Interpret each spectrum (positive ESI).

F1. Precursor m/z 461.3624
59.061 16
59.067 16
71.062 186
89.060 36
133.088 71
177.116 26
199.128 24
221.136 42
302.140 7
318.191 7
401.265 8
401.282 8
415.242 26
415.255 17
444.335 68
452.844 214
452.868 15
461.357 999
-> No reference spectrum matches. No formula scored well. Mass differences fit NH3 to 444.335. Low-mass fragments fit 89.060 C4H9O2+. tR 235 s.

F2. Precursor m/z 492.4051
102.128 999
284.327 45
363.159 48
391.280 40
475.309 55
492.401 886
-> Best ion formula, uncertain: C30H54NO4+. This scan alone may not settle the call. Estimated probability 0.72. tR 237 s.
Assigned peaks: 102.128 C6H16N+ | 492.401 precursor

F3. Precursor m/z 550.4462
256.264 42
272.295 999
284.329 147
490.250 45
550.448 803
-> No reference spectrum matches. Tentative formulas, best first: C33H60NO5+ (score 0.81, explains 70%). Under C33H60NO5+: peaks explained: 284.329 C19H42N+, 272.295 C17H38NO+, 256.264 C16H34NO+. tR 240 s.

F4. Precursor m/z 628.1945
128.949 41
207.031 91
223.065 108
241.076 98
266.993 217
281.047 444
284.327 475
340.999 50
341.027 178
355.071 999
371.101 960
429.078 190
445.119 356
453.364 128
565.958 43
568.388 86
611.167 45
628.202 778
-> Likely siloxane background ion. Estimated probability 0.95. tR 240 s.

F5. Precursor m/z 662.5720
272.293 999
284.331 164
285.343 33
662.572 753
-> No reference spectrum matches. Tentative formulas, best first: C41H76NO5+ (score 0.73, explains 74%). Under C41H76NO5+: peaks explained: 284.331 C19H42N+, 272.293 C17H38NO+. tR 240 s.

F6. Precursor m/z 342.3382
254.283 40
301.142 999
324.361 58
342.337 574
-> Best ion formula, uncertain: C21H44NO2+. Much of the strong signal is not assigned to this ion. tR 255 s.

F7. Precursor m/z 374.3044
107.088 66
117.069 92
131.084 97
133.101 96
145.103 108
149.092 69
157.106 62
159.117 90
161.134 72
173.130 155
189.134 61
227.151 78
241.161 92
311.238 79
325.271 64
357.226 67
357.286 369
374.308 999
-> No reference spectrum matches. No formula scored well. Low-mass fragments fit 159.117 C12H15+, 133.101 C10H13+, 117.069 C9H9+. tR 257 s.

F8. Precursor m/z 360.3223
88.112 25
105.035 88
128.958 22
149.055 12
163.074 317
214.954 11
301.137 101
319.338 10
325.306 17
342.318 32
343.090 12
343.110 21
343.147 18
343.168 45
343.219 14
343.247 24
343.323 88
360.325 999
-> Ion formula C22H43NNaO+; adduct and structure open. This ion alone may not settle the call. tR 259 s.

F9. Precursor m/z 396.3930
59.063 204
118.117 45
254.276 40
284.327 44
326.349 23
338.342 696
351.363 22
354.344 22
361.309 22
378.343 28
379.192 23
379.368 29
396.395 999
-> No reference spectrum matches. Tentative formulas, best first: C24H50N3O+ (score 0.55, explains 32%). The first would be C24H49N3O as [M+H]+. Under C24H50N3O+: fragment formulas: 379.368 C24H47N2O+, 338.342 C22H44NO+. tR 260 s.

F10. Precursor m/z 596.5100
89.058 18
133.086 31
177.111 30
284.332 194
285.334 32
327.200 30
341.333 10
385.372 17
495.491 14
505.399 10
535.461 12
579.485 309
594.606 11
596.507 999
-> Best ion formula, uncertain: C32H70NO8+. Class: Organooxygen compounds. Estimated probability 0.80. tR 261 s.
Assigned peaks: 284.332 C19H42N+ | 327.200 C14H31O8+ | 579.485 C32H67O8+ (loss of NH3) | 596.507 precursor

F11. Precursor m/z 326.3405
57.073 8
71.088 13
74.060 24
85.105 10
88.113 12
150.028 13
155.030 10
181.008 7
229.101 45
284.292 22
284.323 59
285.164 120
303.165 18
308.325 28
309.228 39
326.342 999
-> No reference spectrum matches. No formula scored well. Mass differences fit C3H6 to 284.292. Low-mass fragments fit 74.060 C3H8NO+. tR 262 s.

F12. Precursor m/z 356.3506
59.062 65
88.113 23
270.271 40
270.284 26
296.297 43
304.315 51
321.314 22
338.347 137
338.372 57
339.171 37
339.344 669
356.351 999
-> Best ion formula, uncertain: C22H46NO2+. tR 262 s.

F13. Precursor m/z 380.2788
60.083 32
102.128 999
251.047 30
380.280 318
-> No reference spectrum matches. Tentative formulas, best first: C22H38NO4+ (score 0.69, explains 45%). Low-mass fragments fit 102.128 C6H16N+. tR 265 s.

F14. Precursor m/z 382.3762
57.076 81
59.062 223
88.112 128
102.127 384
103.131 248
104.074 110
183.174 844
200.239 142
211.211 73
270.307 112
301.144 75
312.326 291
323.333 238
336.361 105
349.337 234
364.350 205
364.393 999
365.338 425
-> Best ion formula, uncertain: C23H48N3O+. This scan alone may not settle the call. tR 266 s.

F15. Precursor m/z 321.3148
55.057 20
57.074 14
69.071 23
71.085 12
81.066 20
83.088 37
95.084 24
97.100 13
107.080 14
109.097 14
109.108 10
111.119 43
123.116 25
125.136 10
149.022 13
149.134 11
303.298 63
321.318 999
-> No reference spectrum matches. No formula scored well. Low-mass fragments fit 123.116 C9H15+, 107.080 C3H11N2O2+, 97.100 C7H13+, 71.085 C5H11+. tR 272 s.

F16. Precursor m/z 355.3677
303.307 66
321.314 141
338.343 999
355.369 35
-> Best ion formula, uncertain: C22H47N2O+. Estimated probability 0.81. tR 272 s.
Assigned peaks: 338.343 C22H44NO+ (loss of NH3) | 355.369 precursor

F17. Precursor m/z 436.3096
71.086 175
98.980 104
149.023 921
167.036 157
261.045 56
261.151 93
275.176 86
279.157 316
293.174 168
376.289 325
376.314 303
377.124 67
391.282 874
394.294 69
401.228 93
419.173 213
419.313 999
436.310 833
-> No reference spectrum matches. No formula scored well. Mass differences fit C2H4O2 to 376.289. Low-mass fragments fit 71.086 C5H11+. tR 273 s.

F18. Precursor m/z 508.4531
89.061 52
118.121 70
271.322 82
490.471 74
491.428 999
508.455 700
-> Tentatively 2-[2-[2-[2-(2-octadecoxyethoxy)ethoxy]ethoxy]ethoxy]ethanol, CCCCCCCCCCCCCCCCCCOCCOCCOCCOCCOCCO or a related isomer (C28H58O6, [M+NH4]+). Class: Organooxygen compounds. Estimated probability 0.54. tR 273 s.
Structure candidates for C28H58O6 [M+NH4]+, most likely first: 54% 2-[2-[2-[2-(2-octadecoxyethoxy)ethoxy]ethoxy]ethoxy]ethanol, CCCCCCCCCCCCCCCCCCOCCOCCOCCOCCOCCO | 3% CC(C)CCCCCCCCCCCCCCCOCCOCCOCCOCCOCCO | 43% something else
Assigned peaks: 491.428 C28H59O6+ (loss of NH3) | 508.455 precursor

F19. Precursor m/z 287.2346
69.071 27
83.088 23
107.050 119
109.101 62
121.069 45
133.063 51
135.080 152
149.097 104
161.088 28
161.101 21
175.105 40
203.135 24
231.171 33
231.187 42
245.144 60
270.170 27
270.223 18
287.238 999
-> Best ion formula, uncertain: C20H31O+. This scan alone may not settle the call. tR 274 s.

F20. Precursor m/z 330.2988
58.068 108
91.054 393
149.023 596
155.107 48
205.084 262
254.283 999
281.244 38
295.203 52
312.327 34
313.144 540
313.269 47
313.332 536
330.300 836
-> Best ion formula, uncertain: C19H40NO3+. tR 275 s.

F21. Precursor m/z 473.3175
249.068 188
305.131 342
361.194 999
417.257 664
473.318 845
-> Best ion formula, uncertain: C29H46O3P+. Class: Benzene and substituted derivatives. Estimated probability 0.72. tR 275 s.
Structure candidates for C29H45O3P [M+H]+, most likely first: 30% CC(C)(C)c1ccc(OP(C)(=O)Oc2ccc(C(C)(C)C)cc2C(C)(C)C)c(C(C)(C)C)c1 | 11% bis(2,4-ditert-butylphenyl) methyl phosphite, COP(Oc1ccc(C(C)(C)C)cc1C(C)(C)C)Oc1ccc(C(C)(C)C)cc1C(C)(C)C | 4% Cc1cc(C(C)(C)C)c(OP(O)Oc2ccc(C(C)(C)C)cc2C(C)(C)C)c(C(C)(C)C)c1 | 3% Cc1cc(C(C)(C)C)cc(C(C)(C)C)c1OP(O)Oc1ccc(C(C)(C)C)cc1C(C)(C)C | 52% something else
Assigned peaks: 305.131 C17H22O3P+ | 361.194 C21H30O3P+ | 417.257 C25H38O3P+ (loss of C4H8) | 473.318 precursor

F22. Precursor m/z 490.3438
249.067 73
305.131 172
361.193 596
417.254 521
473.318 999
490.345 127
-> Best ion formula, uncertain: C29H49NO3P+. Class: Benzene and substituted derivatives. Estimated probability 0.78. tR 275 s.
Structure candidates for C29H45O3P [M+NH4]+, most likely first: 30% bis(2,4-ditert-butylphenyl) methyl phosphite, COP(Oc1ccc(C(C)(C)C)cc1C(C)(C)C)Oc1ccc(C(C)(C)C)cc1C(C)(C)C | 11% CC(C)(C)c1ccc(OP(C)(=O)Oc2ccc(C(C)(C)C)cc2C(C)(C)C)c(C(C)(C)C)c1 | 59% something else
Assigned peaks: 249.067 C13H14O3P+ | 305.131 C17H22O3P+ | 361.193 C21H30O3P+ | 417.254 C25H38O3P+ (loss of C4H11N) | 473.318 C29H46O3P+ (loss of NH3) | 490.345 precursor

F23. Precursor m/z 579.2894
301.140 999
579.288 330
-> Best ion formula, uncertain: C32H44NaO8+. This scan alone may not settle the call. Estimated probability 0.74. tR 276 s.
Assigned peaks: 301.140 C16H22NaO4+ | 579.288 precursor

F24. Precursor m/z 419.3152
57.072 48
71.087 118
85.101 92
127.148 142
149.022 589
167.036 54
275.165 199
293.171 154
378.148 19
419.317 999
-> Ion formula C26H43O4+; adduct and structure open. This scan alone may not settle the call. tR 280 s.

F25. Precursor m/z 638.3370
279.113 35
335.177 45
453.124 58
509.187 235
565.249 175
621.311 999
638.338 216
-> Best ion formula, uncertain: C33H54NO7P2+. Estimated probability 0.59. tR 281 s.
Structure candidates for C33H50O7P2 [M+NH4]+, most likely first: 39% CC(C)(C)c1ccc(OP2OCC3(CO2)COP(=O)(Oc2ccc(C(C)(C)C)cc2C(C)(C)C)OC3)c(C(C)(C)C)c1 | 61% something else
Assigned peaks: 453.124 C21H27O7P2+ | 509.187 C25H35O7P2+ | 565.249 C29H43O7P2+ (loss of C4H11N) | 621.311 C33H51O7P2+ (loss of NH3) | 638.338 precursor

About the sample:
Organism or sample type: Mus musculus
Material: dorsal root ganglia
Time: 16 weeks of age
Treatment: high-fat diet plus streptozotocin
Strain: C57BL/6
Study: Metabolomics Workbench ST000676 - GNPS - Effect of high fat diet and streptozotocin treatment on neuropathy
